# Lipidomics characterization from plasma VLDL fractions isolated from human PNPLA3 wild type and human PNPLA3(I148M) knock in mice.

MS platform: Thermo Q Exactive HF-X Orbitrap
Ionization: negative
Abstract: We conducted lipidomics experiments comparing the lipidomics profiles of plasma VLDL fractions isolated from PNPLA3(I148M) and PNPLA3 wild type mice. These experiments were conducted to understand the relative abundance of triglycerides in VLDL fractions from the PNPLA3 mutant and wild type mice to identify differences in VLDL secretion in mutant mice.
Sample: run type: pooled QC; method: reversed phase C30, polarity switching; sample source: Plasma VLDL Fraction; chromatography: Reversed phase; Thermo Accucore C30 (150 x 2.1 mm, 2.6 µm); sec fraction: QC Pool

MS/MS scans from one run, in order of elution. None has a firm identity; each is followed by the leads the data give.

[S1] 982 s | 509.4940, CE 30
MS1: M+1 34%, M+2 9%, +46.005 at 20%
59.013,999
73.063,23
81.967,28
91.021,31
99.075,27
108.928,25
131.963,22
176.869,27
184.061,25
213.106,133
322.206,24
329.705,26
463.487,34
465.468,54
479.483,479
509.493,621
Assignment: Tentative composition C33H65O3-.

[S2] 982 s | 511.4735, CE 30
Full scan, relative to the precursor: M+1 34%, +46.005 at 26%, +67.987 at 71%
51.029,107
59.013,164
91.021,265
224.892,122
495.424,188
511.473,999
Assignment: Tentative composition C32H63O4-.

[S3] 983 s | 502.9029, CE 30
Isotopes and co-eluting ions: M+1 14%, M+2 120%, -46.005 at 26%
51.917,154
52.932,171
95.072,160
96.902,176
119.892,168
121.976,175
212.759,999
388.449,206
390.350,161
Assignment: Likely inorganic or metal-containing ion.

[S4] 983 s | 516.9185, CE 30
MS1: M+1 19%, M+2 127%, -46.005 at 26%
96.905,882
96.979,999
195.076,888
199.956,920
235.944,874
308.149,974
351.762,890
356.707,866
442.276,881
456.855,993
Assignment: Likely inorganic or metal-containing ion.

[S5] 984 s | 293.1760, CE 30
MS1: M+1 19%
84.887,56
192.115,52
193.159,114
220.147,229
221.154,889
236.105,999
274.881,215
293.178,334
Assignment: Tentatively CC(C)(C)C1=CC(O)(CCC(=O)O)C=C(C(C)(C)C)C1=O or a related isomer (C17H26O4, [M-H]-). Class: Prenol lipids.
Candidates for C17H26O4 [M-H]-, with the chance of each: CC(C)(C)C1=CC(O)(CCC(=O)O)C=C(C(C)(C)C)C1=O, p=0.34; 2-(3,5-ditert-butyl-4-hydroxyphenoxy)propanoic acid, CC(Oc1cc(C(C)(C)C)c(O)c(C(C)(C)C)c1)C(=O)O, p=0.10; something else, p=0.56

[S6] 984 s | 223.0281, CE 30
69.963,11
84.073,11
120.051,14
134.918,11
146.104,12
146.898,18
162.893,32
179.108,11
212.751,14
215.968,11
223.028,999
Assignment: Likely inorganic or metal-containing ion.

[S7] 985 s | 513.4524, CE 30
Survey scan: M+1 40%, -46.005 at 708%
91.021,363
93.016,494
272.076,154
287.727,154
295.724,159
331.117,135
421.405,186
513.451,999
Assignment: Tentative composition C31H61O5-. Another ion of the same compound would help confirm this. Some main peaks are unassigned, so the spectrum may be mixed.

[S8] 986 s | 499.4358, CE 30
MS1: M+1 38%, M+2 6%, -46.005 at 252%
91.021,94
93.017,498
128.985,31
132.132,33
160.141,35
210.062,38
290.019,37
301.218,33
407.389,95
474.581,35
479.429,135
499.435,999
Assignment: Tentative composition C30H59O5-. Another ion of the same compound would help confirm this.
